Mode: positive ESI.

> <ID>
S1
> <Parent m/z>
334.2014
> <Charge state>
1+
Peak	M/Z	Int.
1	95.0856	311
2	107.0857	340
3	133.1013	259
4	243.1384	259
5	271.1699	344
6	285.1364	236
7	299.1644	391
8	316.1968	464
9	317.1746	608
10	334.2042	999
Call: Mass differences fit NH3 to 317.1746, H2O + NH3 to 299.1644, C3H9NO2 to 243.1384. Low-mass fragments fit 133.1013 C10H13+, 107.0857 C8H11+, 95.0856 C7H11+. Observed at 505 s.

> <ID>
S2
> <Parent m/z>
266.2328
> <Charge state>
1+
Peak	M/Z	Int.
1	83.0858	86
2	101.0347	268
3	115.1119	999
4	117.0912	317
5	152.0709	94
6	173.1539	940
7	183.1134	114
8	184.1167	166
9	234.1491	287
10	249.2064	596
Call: [M+NH4]+ of C13H28O4; best candidate, uncertain: Tri(propylene glycol) butyl ether, CCCCOCC(C)OCC(C)OCC(C)O. (p = 0.68). Observed at 485 s.
Candidates for C13H28O4 [M+NH4]+, with the chance of each: Tri(propylene glycol) butyl ether, CCCCOCC(C)OCC(C)OCC(C)O, p=0.68; 3-[3-(3-butoxypropoxy)propoxy]propan-1-ol, CCCCOCCCOCCCOCCCO, p=0.08; not listed, p=0.24
Peaks: 83.0858: C6H11+; 115.1119: C7H15O+; 117.0912: C6H13O2+; 173.1539: C10H21O2+; 249.2064: C13H29O4+

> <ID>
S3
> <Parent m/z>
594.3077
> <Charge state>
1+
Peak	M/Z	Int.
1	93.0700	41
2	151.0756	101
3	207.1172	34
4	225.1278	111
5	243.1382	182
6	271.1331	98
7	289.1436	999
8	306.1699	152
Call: Low-mass fragments fit 151.0756 C9H11O2+. Tentative formulas, best first: C34H44NO8+ 0.44. Observed at 461 s.

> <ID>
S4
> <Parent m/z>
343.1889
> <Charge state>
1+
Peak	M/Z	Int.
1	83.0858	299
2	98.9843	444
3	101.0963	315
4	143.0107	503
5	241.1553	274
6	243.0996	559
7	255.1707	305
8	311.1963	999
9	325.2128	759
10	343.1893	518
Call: Low-mass fragments fit 101.0963 C6H13O+, 83.0858 C6H11+. Observed at 491 s.

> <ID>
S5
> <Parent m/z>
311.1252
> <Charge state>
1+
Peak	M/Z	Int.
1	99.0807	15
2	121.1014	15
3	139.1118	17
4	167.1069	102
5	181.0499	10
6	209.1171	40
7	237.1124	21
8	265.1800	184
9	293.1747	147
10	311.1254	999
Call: Best ion formula, uncertain: C17H20NaO4+. This ion alone may not settle the call. Observed at 506 s.

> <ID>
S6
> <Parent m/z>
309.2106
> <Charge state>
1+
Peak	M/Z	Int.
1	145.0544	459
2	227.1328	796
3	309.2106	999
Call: Best ion formula, uncertain: C16H29N4S+. (p = 0.68). Observed at 510 s.
Candidates for C16H28N4S [M+H]+, with the chance of each: CN(C)c1nsc(N(C2CCCCC2)C2CCCCC2)n1 (in silico), p=0.14; not listed, p=0.86
Peaks: 145.0544: C4H9N4S+; 227.1328: C10H19N4S+; 309.2106: C16H29N4S+ precursor

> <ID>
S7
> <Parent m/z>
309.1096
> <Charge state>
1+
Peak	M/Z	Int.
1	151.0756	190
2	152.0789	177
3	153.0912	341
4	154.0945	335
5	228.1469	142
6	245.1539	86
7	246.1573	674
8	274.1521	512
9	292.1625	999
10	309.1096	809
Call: Best ion formula, uncertain: C17H18NaO4+. This ion alone may not settle the call. Much of the strong signal is not assigned to this ion. Observed at 485 s.

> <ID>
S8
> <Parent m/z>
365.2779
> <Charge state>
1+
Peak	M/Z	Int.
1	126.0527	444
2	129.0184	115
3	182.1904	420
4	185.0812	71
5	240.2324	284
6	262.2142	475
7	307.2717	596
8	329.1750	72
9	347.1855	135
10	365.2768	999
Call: [M+Na]+ of C19H38N2O3; a weak lead is Lauramidopropyl betaine, CCCCCCCCCCCC(=O)NCCC[N+](C)(C)CC(=O)[O-] or something close to it. This scan alone may not settle the call. (p = 0.58). Observed at 512 s.
Candidates for C19H38N2O3 [M+Na]+, with the chance of each: Lauramidopropyl betaine, CCCCCCCCCCCC(=O)NCCC[N+](C)(C)CC(=O)[O-], p=0.58; not listed, p=0.42
Peaks: 126.0527: C4H9NNaO2+; 182.1904: C12H24N+; 240.2324: C15H30NO+; 262.2142: C15H29NNaO+; 307.2717: C17H36N2NaO+; 365.2768: C19H38N2NaO3+ precursor

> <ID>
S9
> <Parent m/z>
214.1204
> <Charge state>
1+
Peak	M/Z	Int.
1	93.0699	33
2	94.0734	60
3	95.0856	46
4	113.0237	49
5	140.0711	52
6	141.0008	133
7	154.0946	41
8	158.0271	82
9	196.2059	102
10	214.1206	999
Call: Composition C12H17NNaO+; not identified further. This ion alone may not settle the call. Observed at 469 s.

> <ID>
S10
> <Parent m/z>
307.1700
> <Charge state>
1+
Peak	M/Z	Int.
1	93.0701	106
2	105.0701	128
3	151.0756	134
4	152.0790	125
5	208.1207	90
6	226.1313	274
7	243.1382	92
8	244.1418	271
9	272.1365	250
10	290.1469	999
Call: Low-mass fragments fit 105.0701 C8H9+, 93.0701 C7H9+. Observed at 459 s.

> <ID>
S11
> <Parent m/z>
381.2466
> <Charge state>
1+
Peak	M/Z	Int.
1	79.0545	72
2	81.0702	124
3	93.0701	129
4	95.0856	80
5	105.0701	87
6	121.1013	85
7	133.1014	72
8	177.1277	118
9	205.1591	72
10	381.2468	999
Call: Low-mass fragments fit 133.1014 C10H13+, 121.1013 C9H13+, 105.0701 C8H9+, 95.0856 C7H11+, 93.0701 C7H9+, 81.0702 C6H9+, 79.0545 C6H7+. Tentative formulas, best first: C22H37O3S+ 0.46. Observed at 490 s.

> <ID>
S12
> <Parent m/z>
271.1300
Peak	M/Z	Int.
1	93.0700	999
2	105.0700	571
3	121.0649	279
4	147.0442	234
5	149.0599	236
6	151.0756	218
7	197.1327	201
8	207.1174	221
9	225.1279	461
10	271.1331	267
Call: Low-mass fragments fit 151.0756 C9H11O2+, 121.0649 C8H9O+, 105.0700 C8H9+, 93.0700 C7H9+. Observed at 474 s.

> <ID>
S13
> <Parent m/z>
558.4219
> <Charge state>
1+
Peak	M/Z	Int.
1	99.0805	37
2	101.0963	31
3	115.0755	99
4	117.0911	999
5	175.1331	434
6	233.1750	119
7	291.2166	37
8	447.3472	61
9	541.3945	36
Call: [M+NH4]+ of C27H56O10; best candidate, uncertain: PPG (9), CC(O)COC(C)COC(C)COC(C)COC(C)COC(C)COC(C)COC(C)COC(C)CO. Class: Organooxygen compounds. (p = 0.67). Observed at 504 s.
Candidates for C27H56O10 [M+NH4]+, with the chance of each: PPG (9), CC(O)COC(C)COC(C)COC(C)COC(C)COC(C)COC(C)COC(C)COC(C)CO, p=0.67; not listed, p=0.33
Peaks: 115.0755: C6H11O2+; 117.0911: C6H13O2+; 175.1331: C9H19O3+; 233.1750: C12H25O4+

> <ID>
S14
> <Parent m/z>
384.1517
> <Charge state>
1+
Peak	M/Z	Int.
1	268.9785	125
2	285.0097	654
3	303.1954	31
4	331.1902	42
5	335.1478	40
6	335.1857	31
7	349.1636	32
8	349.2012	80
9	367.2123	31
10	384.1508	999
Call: Reads as siloxane background ion. (p = 0.95). Observed at 494 s.

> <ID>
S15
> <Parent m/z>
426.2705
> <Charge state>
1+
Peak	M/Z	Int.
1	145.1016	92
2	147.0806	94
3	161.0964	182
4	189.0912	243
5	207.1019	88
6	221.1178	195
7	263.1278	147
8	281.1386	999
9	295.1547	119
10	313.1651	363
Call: Low-mass fragments fit 145.1016 C11H13+. Tentative formulas, best first: C19H40NO9+ 0.19. Observed at 458 s.

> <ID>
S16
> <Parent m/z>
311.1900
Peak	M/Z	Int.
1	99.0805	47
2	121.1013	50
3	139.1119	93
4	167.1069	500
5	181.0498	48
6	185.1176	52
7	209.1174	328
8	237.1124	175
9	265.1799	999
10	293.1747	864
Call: Low-mass fragments fit 139.1119 C9H15O+, 121.1013 C9H13+. Observed at 508 s.

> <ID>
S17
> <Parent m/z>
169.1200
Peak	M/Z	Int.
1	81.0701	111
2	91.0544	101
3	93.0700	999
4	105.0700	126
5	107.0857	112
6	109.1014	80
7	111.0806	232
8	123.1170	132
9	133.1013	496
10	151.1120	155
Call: Ion C10H17O2+, likely [M+H]+ of C10H16O2; structure open. (p = 0.78). Observed at 474 s.
Peaks: 81.0701: C6H9+; 91.0544: C7H7+; 93.0700: C7H9+; 105.0700: C8H9+; 107.0857: C8H11+; 109.1014: C8H13+; 111.0806: C7H11O+; 123.1170: C9H15+; 133.1013: C10H13+; 151.1120: C10H15O+

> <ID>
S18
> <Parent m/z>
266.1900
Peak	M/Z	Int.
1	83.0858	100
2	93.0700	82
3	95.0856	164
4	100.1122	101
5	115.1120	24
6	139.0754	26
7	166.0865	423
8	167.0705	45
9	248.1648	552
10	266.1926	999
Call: Low-mass fragments fit 100.1122 C6H14N+, 95.0856 C7H11+, 93.0700 C7H9+, 83.0858 C6H11+. Observed at 478 s.

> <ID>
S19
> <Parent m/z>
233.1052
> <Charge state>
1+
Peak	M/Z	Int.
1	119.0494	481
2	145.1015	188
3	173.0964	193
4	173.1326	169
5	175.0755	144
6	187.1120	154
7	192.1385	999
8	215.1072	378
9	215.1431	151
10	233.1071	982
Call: No annotation. Observed at 472 s.

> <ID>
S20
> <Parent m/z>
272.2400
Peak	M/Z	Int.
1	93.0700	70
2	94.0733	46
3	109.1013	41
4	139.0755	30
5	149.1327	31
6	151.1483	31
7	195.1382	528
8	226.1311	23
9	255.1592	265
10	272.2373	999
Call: No confident match or formula. Observed at 505 s.

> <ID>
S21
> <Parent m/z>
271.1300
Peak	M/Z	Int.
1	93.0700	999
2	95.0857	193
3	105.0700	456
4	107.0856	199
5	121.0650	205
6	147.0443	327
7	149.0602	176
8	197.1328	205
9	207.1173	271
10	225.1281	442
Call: Low-mass fragments fit 121.0650 C8H9O+, 107.0856 C8H11+, 105.0700 C8H9+, 95.0857 C7H11+, 93.0700 C7H9+. Observed at 508 s.

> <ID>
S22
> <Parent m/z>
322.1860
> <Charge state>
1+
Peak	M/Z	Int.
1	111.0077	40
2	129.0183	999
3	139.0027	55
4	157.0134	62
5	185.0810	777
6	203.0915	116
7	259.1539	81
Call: [M+NH4]+ of C14H24O7; a weak lead is 1,3-Dibutyl citrate, CCCCOC(=O)CC(O)(CC(=O)OCCCC)C(=O)O or something close to it. (p = 0.51). Observed at 513 s.
Candidates for C14H24O7 [M+NH4]+, with the chance of each: 1,3-Dibutyl citrate, CCCCOC(=O)CC(O)(CC(=O)OCCCC)C(=O)O, p=0.28; 5-butoxy-3-butoxycarbonyl-3-hydroxy-5-oxopentanoic acid, CCCCOC(=O)CC(O)(CC(=O)O)C(=O)OCCCC, p=0.09; not listed, p=0.63
Peaks: 111.0077: C5H3O3+; 129.0183: C5H5O4+; 157.0134: C6H5O5+; 203.0915: C9H15O5+; 259.1539: C13H23O5+

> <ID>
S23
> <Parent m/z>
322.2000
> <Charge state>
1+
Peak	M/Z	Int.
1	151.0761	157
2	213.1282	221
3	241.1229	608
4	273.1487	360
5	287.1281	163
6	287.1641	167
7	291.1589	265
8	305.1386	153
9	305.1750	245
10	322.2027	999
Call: Best ion formula, uncertain: C18H28NO4+. (p = 0.78). Observed at 456 s.
Peaks: 151.0761: C9H11O2+; 213.1282: C15H17O+; 241.1229: C16H17O2+; 273.1487: C17H21O3+; 287.1641: C18H23O3+; 291.1589: C17H23O4+; 305.1750: C18H25O4+; 322.2027: C18H28NO4+ precursor

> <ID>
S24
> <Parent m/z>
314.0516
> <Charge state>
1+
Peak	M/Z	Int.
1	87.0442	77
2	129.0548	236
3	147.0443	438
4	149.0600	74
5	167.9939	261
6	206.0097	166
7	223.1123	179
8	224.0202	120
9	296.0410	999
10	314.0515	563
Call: Mass differences fit H2O to 296.0410, C6H10O4 to 167.9939. Tentative formulas, best first: C9H14N3NaO6P+ 0.83; C10H14ClN3NaO5+ 0.10. If right, neutral C9H14N3O6P, [M+Na]+. If C9H14N3NaO6P+: main product ions: 296.0410 C9H12N3NaO5P+, 87.0442 C4H7O2+. Observed at 479 s.

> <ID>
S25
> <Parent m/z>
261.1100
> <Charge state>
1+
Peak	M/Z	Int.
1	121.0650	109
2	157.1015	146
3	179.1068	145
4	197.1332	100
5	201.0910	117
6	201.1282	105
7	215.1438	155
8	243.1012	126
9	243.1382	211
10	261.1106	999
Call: Ion C13H18NaO4+, likely [M+Na]+ of C13H18O4; structure open. (p = 0.88). Observed at 455 s.
Peaks: 121.0650: C8H9O+; 157.1015: C12H13+; 179.1068: C11H15O2+; 201.0910: C13H13O2+; 261.1106: C13H18NaO4+ precursor

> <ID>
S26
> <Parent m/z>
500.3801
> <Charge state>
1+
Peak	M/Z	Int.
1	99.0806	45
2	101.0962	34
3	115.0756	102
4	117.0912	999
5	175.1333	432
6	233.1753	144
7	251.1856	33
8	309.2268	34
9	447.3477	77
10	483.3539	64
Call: [M+NH4]+ of C24H50O9, probably PPG (8), CC(O)COC(C)COC(C)COC(C)COC(C)COC(C)COC(C)COC(C)CO. (p = 0.77). Observed at 462 s.
Candidates for C24H50O9 [M+NH4]+, with the chance of each: PPG (8), CC(O)COC(C)COC(C)COC(C)COC(C)COC(C)COC(C)COC(C)CO, p=0.77; OCCCOCCCOCCCOCCCOCCCOCCCOCCCOCCCO, p=0.05; CC(O)COC(C)COC(C)COC(C)COCC(C)OCC(C)OCC(C)OCC(C)O, p=0.04; not listed, p=0.14
Peaks: 99.0806: C6H11O+; 115.0756: C6H11O2+; 117.0912: C6H13O2+; 175.1333: C9H19O3+; 233.1753: C12H25O4+; 483.3539: C24H51O9+

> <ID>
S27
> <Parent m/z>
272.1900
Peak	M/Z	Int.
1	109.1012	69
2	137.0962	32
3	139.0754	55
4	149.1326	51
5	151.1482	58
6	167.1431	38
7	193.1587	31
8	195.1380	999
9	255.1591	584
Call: Low-mass fragments fit 151.1482 C11H19+, 149.1326 C11H17+, 109.1012 C8H13+. Observed at 506 s.

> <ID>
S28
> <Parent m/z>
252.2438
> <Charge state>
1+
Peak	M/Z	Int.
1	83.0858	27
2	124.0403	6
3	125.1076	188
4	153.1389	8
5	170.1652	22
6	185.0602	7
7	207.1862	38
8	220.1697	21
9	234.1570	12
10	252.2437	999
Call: [M+H]+ of C15H29N3; best candidate, uncertain: 2,3-dicyclohexyl-1,1-dimethylguanidine, CN(C)C(=NC1CCCCC1)NC1CCCCC1. (p = 0.51). Observed at 460 s.
Candidates for C15H29N3 [M+H]+, with the chance of each: 2,3-dicyclohexyl-1,1-dimethylguanidine, CN(C)C(=NC1CCCCC1)NC1CCCCC1, p=0.51; not listed, p=0.49
Peaks: 83.0858: C6H11+; 125.1076: C7H13N2+; 153.1389: C9H17N2+; 170.1652: C9H20N3+; 207.1862: C13H23N2+; 252.2437: C15H30N3+ precursor

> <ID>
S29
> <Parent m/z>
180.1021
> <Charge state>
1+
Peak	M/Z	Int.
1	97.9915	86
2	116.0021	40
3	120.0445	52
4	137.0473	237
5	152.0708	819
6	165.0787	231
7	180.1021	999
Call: [M+H]+ of C10H13NO2; best candidate, uncertain: ethyl 4-(methylamino)benzoate, CCOC(=O)c1ccc(NC)cc1. (p = 0.54). Observed at 487 s.
Candidates for C10H13NO2 [M+H]+, with the chance of each: ethyl 4-(methylamino)benzoate, CCOC(=O)c1ccc(NC)cc1, p=0.54; not listed, p=0.46
Peaks: 120.0445: C7H6NO+; 137.0473: C7H7NO2+•; 152.0708: C8H10NO2+; 165.0787: C9H11NO2+•; 180.1021: C10H14NO2+ precursor

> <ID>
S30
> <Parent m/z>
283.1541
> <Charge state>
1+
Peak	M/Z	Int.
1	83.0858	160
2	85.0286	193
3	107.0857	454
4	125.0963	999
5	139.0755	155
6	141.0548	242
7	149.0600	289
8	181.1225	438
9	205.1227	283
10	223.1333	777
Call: Ion C15H23O5+, likely [M+H]+ of C15H22O5; structure open. (p = 0.89). Observed at 475 s.
Peaks: 83.0858: C6H11+; 85.0286: C4H5O2+; 107.0857: C8H11+; 125.0963: C8H13O+; 139.0755: C8H11O2+; 141.0548: C7H9O3+; 149.0600: C9H9O2+; 181.1225: C11H17O2+; 205.1227: C13H17O2+; 223.1333: C13H19O3+

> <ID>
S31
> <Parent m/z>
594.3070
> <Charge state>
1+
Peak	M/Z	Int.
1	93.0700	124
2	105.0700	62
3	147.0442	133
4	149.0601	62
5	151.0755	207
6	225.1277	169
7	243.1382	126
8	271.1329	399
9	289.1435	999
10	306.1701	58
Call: Tentative formulas, best first: C34H44NO8+ 0.75. If C34H44NO8+: fragments: 306.1701 C17H24NO4+, 289.1435 C17H21O4+, 271.1329 C17H19O3+, 243.1382 C16H19O2+, 225.1277 C16H17O+, 151.0755 C9H11O2+, 149.0601 C9H9O2+, 147.0442 C9H7O2+, 105.0700 C8H9+, 93.0700 C7H9+. Observed at 503 s.

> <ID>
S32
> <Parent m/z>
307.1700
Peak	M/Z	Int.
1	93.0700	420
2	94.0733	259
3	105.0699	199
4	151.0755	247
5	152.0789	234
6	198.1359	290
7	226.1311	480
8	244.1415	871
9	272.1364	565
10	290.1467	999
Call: Low-mass fragments fit 105.0699 C8H9+, 93.0700 C7H9+. Observed at 497 s.

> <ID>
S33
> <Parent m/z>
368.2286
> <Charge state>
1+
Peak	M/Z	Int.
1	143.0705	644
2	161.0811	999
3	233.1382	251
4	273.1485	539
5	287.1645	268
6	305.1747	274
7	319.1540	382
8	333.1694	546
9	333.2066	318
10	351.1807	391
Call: Best ion formula, uncertain: C16H34NO8+. This ion alone may not settle the call. Much of the strong signal is not assigned to this ion. Observed at 472 s.

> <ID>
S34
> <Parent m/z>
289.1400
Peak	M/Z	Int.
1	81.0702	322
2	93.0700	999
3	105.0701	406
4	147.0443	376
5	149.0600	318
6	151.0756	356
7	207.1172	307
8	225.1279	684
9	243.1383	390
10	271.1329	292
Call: Low-mass fragments fit 151.0756 C9H11O2+, 105.0701 C8H9+, 93.0700 C7H9+, 81.0702 C6H9+. Observed at 490 s.

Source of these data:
Source given for the study: environmental samples
Instrument: Q Exactive
Extract: solid-phase extraction (PPL)
Setting: coral reef, Moorea
Material: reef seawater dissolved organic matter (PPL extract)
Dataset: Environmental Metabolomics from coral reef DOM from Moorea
